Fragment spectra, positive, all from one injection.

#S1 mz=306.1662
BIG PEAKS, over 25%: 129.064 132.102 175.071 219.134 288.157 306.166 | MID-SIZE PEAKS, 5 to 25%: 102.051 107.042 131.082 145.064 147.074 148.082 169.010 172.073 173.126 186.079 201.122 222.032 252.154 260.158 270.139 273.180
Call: Best ion formula, uncertain: C12H24N3O6+. tR 54 s.

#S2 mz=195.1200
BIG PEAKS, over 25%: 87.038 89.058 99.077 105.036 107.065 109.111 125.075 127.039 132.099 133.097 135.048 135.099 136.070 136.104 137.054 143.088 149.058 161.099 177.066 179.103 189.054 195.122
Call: Neutral losses: C2H4O2 to 135.099. Low-mass fragments fit 133.097 C5H13N2O2+, 89.058 C4H9O2+. tR 62 s.

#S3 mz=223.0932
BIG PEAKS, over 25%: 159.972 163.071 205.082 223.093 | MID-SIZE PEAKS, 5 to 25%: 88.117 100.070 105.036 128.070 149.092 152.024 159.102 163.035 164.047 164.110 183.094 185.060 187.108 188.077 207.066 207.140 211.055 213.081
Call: Neutral losses: H2O to 205.082, C2H4O2 to 163.071, C2H2O3 to 149.092. Low-mass fragments fit 159.102 C8H15O3+. tR 65 s.

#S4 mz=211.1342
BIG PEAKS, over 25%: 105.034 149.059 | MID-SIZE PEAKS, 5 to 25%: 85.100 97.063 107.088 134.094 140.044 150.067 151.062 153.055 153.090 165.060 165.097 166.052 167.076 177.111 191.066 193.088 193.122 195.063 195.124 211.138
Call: Best ion formula, uncertain: C12H19O3+. This spectrum alone may not be enough to confirm it. Estimated probability 0.70. tR 71 s.
Annotated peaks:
- 193.122 C12H17O2+
- 153.090 C9H13O2+
- 150.067 C9H10O2+•
- 149.059 C9H9O2+
- 105.034 C7H5O+
- 85.100 C6H13+

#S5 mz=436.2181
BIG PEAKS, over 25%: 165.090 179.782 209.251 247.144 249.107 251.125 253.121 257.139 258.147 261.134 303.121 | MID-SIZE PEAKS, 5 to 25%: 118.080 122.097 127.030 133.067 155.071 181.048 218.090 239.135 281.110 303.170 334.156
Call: Low-mass fragments fit 122.097 C8H12N+. tR 143 s.

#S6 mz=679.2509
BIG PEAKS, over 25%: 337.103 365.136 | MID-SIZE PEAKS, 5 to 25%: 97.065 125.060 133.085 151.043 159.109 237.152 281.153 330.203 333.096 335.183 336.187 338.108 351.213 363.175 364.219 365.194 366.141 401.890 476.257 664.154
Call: Low-mass fragments fit 125.060 C7H9O2+, 97.065 C6H9O+. Candidate ion formulas, none certain: C38H40NaO10+ (score 0.10, explains 86%). tR 234 s.

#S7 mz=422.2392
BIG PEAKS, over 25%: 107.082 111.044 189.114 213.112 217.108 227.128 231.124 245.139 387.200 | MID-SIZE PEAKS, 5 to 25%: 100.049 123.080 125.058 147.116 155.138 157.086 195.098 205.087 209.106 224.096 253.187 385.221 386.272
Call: Best ion formula, uncertain: C19H36NO9+. Another ion of the same compound would help confirm this. Estimated probability 0.75. tR 237 s.
Annotated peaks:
- 387.200 C19H31O8+
- 231.124 C14H17NO2+•
- 227.128 C15H17NO+•
- 217.108 C13H15NO2+•
- 213.112 C11H17O4+
- 205.087 C15H11N+•
- 189.114 C12H15NO+•
- 157.086 C8H13O3+
- 147.116 C11H15+
- 123.080 C8H11O+
- 111.044 C6H7O2+

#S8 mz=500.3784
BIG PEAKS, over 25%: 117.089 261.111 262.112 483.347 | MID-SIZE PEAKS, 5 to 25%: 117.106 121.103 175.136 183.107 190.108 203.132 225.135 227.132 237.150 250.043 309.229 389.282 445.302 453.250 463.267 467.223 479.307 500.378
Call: Neutral losses: NH3 to 483.347. tR 270 s.

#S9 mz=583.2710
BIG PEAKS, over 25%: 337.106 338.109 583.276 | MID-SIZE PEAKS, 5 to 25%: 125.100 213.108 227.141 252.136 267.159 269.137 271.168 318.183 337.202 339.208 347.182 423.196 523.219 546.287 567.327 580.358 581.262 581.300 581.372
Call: No confident match or formula. tR 288 s.

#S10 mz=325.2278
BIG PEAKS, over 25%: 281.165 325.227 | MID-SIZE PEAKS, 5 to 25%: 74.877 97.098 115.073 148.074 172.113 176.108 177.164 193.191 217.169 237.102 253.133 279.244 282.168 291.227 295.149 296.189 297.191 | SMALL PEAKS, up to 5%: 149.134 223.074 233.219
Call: Best ion formula, uncertain: C21H29N2O+. tR 366 s.

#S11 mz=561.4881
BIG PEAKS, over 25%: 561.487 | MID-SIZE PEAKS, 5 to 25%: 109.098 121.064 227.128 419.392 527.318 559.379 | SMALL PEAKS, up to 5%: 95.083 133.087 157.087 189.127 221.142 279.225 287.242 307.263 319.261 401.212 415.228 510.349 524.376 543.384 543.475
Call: Best ion formula, uncertain: C36H65O4+. tR 376 s.

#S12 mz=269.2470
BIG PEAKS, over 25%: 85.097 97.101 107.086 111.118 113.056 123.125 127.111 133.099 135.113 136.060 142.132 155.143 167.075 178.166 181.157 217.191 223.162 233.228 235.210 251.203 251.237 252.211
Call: Best ion formula, uncertain: C17H33O2+. Much of the strong signal is not assigned to this ion. tR 378 s.

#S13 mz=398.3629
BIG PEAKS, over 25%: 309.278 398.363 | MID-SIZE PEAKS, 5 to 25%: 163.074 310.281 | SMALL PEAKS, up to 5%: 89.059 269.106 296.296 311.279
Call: Best ion formula, uncertain: C24H48NO3+. A better scan would help confirm this. Estimated probability 0.87. tR 391 s.
Annotated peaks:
- 398.363 precursor
- 309.278 C20H37O2+

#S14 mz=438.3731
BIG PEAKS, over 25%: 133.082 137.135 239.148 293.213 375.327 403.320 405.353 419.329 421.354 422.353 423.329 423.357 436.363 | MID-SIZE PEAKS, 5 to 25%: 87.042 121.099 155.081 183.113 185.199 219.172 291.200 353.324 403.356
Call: Unassigned. tR 455 s.

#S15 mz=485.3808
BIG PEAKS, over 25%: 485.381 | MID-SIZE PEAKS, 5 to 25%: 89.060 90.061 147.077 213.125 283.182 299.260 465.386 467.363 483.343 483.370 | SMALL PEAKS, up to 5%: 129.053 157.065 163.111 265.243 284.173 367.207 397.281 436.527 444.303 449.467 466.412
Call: No annotation. tR 487 s.

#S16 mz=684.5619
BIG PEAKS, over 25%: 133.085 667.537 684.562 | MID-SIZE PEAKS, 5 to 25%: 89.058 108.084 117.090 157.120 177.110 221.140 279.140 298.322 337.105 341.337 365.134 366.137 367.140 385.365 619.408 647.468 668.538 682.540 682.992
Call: Best ion formula, uncertain: C36H78NO10+. tR 518 s.

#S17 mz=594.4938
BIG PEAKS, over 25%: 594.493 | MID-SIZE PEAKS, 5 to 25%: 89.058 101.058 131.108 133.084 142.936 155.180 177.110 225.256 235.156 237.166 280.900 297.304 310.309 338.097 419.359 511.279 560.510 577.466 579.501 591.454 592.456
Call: Neutral losses: NH3 to 577.466. Low-mass fragments fit 89.058 C4H9O2+. tR 533 s.

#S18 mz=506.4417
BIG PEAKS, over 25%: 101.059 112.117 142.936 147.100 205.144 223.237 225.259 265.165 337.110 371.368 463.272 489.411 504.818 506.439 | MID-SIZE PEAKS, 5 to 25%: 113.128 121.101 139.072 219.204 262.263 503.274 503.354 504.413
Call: Neutral losses: NH3 to 489.411. Low-mass fragments fit 121.101 C9H13+. tR 541 s.

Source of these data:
Sample origin: Homo sapiens
Mass spectrometer: maXis
Preparation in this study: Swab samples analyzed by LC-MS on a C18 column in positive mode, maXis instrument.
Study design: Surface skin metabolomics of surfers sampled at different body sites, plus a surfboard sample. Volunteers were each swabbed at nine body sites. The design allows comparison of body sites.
Run details: method: C18 column, positive mode, maXis; material: skin swab, head
Study: Surferbiome London
Tags: surferbiome, american gut
